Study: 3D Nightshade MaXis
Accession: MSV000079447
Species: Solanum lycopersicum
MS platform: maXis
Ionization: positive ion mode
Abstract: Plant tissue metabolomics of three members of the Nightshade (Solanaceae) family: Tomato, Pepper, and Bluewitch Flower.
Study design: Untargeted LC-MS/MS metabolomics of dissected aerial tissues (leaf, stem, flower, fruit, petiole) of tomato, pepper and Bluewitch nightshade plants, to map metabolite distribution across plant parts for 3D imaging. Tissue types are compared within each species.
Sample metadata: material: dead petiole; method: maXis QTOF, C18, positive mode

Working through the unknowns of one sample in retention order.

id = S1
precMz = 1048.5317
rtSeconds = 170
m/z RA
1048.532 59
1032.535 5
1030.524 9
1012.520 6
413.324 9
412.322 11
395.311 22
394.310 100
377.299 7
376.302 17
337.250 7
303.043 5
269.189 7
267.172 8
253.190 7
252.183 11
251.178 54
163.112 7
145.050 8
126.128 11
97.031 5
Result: C50H82NO22+; most likely C50H81NO22 as [M+H]+. No structure assigned. Estimated probability 0.83.
Annotated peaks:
  163.112: C11H15O+
  251.178: C19H23+
  267.172: C19H23O+
  269.189: C19H25O+
  337.250: C24H33O+
  376.302: C27H38N+
  394.310: C27H40NO+
  412.322: C27H42NO2+
  413.324: C24H45O5+
  1030.524: C50H80NO21+ (H2O lost)
  1048.532: C50H82NO22+ precursor

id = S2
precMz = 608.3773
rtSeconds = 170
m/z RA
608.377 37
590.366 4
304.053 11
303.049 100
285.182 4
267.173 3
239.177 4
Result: Ranked ion formulas (unconfirmed): C31H55NNaO9+ (91% of fragment height). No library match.

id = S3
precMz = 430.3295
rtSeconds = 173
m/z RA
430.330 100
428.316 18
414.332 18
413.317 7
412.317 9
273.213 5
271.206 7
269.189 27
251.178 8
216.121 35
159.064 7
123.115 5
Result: Composition C27H44NO3+; not identified further. This scan alone may not settle the call.
